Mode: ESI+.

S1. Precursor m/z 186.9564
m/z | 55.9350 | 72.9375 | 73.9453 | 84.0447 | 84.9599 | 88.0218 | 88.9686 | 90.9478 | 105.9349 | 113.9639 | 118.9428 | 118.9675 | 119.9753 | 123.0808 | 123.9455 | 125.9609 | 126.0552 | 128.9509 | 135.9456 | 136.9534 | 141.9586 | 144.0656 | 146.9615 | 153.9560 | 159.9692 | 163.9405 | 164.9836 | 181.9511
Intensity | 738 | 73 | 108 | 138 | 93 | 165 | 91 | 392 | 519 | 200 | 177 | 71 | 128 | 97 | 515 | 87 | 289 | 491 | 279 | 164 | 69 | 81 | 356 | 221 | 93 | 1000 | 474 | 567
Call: Reads as inorganic or metal-containing ion. Confidence 0.80. Eluted at 5 s.

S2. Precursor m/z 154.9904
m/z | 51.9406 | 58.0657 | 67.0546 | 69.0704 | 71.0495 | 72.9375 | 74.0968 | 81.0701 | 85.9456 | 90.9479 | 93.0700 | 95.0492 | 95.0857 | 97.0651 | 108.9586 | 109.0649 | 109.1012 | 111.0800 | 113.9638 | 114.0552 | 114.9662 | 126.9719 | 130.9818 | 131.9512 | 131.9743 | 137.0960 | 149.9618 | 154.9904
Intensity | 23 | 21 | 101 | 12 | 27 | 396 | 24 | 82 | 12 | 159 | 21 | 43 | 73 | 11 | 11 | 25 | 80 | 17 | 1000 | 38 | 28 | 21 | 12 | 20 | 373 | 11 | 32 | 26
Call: Reads as inorganic or metal-containing ion. Confidence 0.80. Eluted at 8 s.

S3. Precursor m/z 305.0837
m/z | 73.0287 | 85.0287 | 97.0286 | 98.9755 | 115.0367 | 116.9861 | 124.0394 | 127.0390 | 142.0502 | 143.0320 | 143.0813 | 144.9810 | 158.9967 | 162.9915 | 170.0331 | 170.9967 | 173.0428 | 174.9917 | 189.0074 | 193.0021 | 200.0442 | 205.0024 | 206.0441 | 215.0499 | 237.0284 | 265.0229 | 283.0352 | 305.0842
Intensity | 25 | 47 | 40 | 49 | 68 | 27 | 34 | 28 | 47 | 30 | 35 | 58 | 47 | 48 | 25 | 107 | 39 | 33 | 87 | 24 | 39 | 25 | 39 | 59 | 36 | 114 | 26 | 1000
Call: Reads as metal adduct ion. Confidence 0.60. Eluted at 18 s.

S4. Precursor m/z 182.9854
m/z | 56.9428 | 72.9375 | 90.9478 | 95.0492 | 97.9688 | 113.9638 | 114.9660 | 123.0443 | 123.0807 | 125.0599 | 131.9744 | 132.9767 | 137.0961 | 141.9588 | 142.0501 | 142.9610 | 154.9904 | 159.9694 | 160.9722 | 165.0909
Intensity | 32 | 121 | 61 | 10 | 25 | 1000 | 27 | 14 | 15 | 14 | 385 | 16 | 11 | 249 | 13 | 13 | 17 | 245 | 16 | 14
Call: Reads as inorganic or metal-containing ion. Confidence 0.80. Eluted at 5 s.

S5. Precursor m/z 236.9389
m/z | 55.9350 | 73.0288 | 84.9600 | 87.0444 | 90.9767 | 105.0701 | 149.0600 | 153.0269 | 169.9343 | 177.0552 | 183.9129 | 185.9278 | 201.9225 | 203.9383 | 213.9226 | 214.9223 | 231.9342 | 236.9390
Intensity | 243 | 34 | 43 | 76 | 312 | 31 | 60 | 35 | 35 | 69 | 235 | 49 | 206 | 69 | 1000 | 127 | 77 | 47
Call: Reads as inorganic or metal-containing ion. Confidence 0.80. Eluted at 5 s.

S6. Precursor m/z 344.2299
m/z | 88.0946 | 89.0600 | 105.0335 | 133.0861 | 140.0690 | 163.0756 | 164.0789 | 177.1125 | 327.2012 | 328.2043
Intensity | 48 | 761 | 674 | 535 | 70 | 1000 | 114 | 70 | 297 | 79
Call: [M+NH4]+ of C14H30O8, probably heptaethylene glycol, OCCOCCOCCOCCOCCOCCOCCO. Likely class: Organooxygen compounds. Confidence 0.89. Eluted at 8 s.
Fragment ions: 89.0600 C4H9O2+ (piece *CCOCCO); 105.0335 C7H5O+; 133.0861 C6H13O3+ (piece *CCOCCOCCO); 163.0756 C10H11O2+; 177.1125 C8H17O4+ (piece *CCOCCOCCOCCO); 327.2012 C14H31O8+ loss of NH3
Possible structures for C14H30O8 [M+NH4]+ (probability): heptaethylene glycol, OCCOCCOCCOCCOCCOCCOCCO (0.89); something else (0.11)

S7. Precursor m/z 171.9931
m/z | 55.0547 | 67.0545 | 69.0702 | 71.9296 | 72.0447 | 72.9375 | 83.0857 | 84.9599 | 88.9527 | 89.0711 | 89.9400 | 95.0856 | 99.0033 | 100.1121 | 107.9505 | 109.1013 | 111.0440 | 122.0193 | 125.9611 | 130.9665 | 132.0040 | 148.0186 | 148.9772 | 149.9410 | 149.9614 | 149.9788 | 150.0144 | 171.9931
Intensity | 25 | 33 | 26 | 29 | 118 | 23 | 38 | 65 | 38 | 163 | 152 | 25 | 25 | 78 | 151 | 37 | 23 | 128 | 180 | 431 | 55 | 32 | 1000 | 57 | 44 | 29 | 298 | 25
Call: Reads as inorganic or metal-containing ion. Confidence 0.80. Eluted at 6 s.

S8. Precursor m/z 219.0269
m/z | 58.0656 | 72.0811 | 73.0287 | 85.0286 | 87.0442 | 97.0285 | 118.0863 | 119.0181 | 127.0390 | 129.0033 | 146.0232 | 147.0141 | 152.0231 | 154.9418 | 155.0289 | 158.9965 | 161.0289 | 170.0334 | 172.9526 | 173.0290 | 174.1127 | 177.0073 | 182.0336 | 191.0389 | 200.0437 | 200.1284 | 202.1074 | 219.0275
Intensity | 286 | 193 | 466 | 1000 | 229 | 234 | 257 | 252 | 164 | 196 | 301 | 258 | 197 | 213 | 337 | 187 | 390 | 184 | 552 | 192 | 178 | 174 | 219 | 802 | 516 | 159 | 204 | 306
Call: Ion formula probably C6H12KO6+. A better scan would help confirm this. Eluted at 17 s.

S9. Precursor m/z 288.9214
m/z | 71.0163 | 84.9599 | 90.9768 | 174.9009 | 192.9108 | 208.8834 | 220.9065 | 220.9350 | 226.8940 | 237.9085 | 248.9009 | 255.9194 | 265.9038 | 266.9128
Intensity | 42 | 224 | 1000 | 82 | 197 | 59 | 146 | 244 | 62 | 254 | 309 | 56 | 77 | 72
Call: Reads as inorganic or metal-containing ion. Confidence 0.80. Eluted at 6 s.

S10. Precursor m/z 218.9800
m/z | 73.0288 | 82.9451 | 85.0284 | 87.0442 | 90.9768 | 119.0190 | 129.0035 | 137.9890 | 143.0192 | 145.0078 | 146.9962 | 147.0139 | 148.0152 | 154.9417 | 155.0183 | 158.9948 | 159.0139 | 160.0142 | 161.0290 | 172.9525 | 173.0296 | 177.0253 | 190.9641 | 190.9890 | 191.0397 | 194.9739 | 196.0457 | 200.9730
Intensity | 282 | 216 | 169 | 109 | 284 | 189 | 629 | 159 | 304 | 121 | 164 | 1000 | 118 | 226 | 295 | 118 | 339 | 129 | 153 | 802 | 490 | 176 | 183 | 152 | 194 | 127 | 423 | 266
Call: Reads as inorganic or metal-containing ion. A better scan would help confirm this. Confidence 0.78. Eluted at 15 s.

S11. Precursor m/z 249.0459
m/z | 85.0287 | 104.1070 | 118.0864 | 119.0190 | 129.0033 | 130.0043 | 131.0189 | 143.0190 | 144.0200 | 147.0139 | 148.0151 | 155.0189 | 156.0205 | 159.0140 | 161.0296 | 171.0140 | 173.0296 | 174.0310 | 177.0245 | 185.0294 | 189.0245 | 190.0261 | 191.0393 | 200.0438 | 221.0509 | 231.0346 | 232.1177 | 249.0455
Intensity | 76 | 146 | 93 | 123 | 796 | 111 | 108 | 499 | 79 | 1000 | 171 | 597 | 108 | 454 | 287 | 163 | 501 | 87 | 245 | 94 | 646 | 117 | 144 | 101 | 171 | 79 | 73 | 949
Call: Mass differences fit CO to 221.0509, C2H4O2 to 189.0245. Ranked ion formulas (unconfirmed): C6H9N4O7+ (score 0.15, explains 68%). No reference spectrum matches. Eluted at 17 s.

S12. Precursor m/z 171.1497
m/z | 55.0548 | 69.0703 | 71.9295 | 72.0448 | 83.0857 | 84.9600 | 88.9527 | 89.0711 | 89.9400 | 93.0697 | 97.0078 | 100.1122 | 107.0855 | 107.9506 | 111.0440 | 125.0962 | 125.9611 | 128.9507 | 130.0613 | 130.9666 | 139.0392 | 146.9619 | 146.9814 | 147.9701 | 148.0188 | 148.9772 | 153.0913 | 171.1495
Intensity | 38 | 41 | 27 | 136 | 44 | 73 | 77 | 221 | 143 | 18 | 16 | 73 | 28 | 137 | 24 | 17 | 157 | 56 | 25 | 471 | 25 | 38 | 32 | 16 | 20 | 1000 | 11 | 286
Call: Ion formula probably C9H19N2O+. Much of the strong signal is not assigned to this ion. Eluted at 7 s.

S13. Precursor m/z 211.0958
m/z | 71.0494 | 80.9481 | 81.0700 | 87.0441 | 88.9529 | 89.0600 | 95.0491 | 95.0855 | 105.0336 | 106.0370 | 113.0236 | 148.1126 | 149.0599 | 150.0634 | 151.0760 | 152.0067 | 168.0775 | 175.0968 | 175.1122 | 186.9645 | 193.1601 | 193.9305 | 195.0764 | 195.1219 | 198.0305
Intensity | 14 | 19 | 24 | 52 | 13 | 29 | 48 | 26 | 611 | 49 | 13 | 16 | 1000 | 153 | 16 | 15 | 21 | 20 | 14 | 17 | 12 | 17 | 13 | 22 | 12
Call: [M+H]+ of C11H14O4; a weak lead is 2-(2-Hydroxyethoxy)ethyl benzoate, O=C(OCCOCCO)c1ccccc1 or something close to it. Likely class: Benzene and substituted derivatives. Confidence 0.52. Eluted at 7 s.
Fragment ions: 87.0441 C4H7O2+; 95.0491 C6H7O+; 105.0336 C7H5O+; 149.0599 C9H9O2+ loss of C2H6O2
Possible structures for C11H14O4 [M+H]+ (probability): 2-(2-Hydroxyethoxy)ethyl benzoate, O=C(OCCOCCO)c1ccccc1 (0.44); something else (0.56)

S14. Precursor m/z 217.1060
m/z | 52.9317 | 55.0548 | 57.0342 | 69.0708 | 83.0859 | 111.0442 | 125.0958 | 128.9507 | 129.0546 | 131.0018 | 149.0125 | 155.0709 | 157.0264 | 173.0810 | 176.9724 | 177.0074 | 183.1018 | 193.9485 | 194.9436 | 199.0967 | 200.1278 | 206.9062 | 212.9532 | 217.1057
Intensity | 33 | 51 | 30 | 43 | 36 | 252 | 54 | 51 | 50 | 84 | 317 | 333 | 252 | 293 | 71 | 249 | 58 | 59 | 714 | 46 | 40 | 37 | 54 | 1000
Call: Ion formula C10H17O5+; adduct and structure open. A better scan would help confirm this. Eluted at 6 s.

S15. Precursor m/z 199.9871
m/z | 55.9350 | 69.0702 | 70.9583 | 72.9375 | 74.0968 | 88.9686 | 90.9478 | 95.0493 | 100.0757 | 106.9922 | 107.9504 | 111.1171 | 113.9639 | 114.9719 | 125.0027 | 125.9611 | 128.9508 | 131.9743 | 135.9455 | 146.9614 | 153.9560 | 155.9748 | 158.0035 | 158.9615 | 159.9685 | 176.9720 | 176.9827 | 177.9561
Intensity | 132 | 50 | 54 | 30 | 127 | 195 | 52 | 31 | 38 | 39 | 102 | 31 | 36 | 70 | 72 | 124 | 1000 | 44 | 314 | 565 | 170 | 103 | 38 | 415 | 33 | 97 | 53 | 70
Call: Reads as inorganic or metal-containing ion. Confidence 0.80. Eluted at 5 s.

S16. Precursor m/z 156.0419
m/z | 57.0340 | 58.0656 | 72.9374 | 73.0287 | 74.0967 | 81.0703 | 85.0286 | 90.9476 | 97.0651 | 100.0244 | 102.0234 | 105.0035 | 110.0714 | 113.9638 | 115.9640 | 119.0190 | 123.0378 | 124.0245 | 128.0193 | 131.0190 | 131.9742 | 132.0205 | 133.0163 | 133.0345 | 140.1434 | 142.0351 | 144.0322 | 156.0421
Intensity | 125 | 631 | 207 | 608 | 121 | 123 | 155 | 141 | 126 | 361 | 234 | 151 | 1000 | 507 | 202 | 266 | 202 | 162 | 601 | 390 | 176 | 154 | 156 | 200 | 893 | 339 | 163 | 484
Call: Ion formula probably C3H11NO4P+. This spectrum alone may not be enough to confirm it. Much of the strong signal is not assigned to this ion. Eluted at 15 s.

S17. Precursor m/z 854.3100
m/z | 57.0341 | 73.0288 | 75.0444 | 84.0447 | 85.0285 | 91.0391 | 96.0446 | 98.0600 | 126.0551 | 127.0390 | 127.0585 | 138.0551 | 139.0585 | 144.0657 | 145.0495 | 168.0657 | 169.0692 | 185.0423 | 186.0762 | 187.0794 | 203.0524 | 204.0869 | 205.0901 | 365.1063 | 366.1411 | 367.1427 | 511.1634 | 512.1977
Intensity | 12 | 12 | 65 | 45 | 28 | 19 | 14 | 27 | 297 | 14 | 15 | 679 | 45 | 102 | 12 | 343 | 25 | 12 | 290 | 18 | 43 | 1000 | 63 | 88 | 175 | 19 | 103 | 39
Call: C32H56NO25+; most likely C32H55NO25 as [M+H]+. No structure assigned. Likely class: Organooxygen compounds. Confidence 0.99. Eluted at 16 s.
Fragment ions: 75.0444 C3H7O2+; 84.0447 C4H6NO+; 126.0551 C6H8NO2+; 138.0551 C7H8NO2+; 144.0657 C6H10NO3+; 168.0657 C8H10NO3+; 186.0762 C8H12NO4+; 204.0869 C8H14NO5+; 365.1063 C14H21O11+; 366.1411 C14H24NO10+; 511.1634 C20H31O15+
Possible structures for C32H55NO25 [M+H]+ (probability): CC(=O)NC1C(OC2C(O)C(CO)OC(OC3C(CO)OC(O)C(O)C3O)C2O)OC(CO)C(OC2OC(C)C(O)C(O)C2O)C1OC1OC(CO)C(O)C(O)C1O (0.05); Glycan LNFP III, CC(=O)NC1C(OC2C(O)C(CO)OC(OC3C(CO)OC(O)C(O)C3O)C2O)OC(CO)C(OC2OC(CO)C(O)C(O)C2O)C1OC1OC(C)C(O)C(O)C1O (0.05); CC(=O)NC1C(OC2C(CO)OC(OC3C(CO)OC(O)C(O)C3O)C(O)C2O)OC(CO)C(OC2OC(CO)C(O)C(O)C2O)C1OC1OC(C)C(O)C(O)C1O (0.04); Lacto-N-fucopentaose-2, CC(=O)NC1C(OC2C(O)C(CO)OC(OC(C(O)CO)C(O)C(O)C=O)C2O)OC(CO)C(OC2OC(C)C(O)C(O)C2O)C1OC1OC(CO)C(O)C(O)C1O (0.04); something else (0.82)

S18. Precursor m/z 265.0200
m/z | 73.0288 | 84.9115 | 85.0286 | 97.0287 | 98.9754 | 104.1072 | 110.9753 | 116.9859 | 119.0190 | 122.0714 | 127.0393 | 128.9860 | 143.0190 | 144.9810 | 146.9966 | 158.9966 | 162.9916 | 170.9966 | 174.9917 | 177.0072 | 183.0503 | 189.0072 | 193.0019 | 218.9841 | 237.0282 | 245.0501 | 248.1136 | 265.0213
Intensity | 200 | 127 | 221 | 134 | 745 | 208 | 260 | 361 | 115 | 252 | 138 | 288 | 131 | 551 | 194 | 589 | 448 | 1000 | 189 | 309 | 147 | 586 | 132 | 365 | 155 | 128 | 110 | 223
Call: Likely calcium adduct ion: CaC11H13O3S+. Confidence 0.60. Eluted at 15 s.

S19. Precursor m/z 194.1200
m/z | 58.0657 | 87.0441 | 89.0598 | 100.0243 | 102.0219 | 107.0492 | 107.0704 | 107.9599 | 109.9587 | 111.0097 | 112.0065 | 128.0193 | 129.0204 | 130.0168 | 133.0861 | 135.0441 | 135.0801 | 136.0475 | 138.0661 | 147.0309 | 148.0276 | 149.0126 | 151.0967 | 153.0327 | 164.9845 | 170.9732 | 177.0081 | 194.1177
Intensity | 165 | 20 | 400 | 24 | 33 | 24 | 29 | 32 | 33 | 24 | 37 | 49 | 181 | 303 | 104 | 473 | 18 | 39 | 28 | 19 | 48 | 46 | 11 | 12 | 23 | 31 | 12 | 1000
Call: C11H16NO2+; most likely C11H15NO2 as [M+H]+. No structure assigned. Confidence 0.88. Eluted at 14 s.
Fragment ions: 58.0657 C3H8N+; 87.0441 C4H7O2+; 107.0492 C7H7O+ loss of C4H9NO; 135.0441 C8H7O2+ loss of C3H9N; 194.1177 C11H16NO2+ precursor
Possible structures for C11H15NO2 [M+H]+ (probability): CNC(C)Cc1cccc(C(=O)O)c1 (in silico) (0.07); 1,3-Benzodioxolylbutanamine, CCC(N)Cc1ccc2c(c1)OCO2 (0.04); something else (0.89)

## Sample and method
Organism: Homo sapiens
MS platform: Q Exactive
Study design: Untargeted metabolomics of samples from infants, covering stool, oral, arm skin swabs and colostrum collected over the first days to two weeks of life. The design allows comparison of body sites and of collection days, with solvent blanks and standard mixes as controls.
Sample: method: C18 reverse phase, positive ESI, Q Exactive; extract: ethanol-water (9:1); material: feces; time: day 6
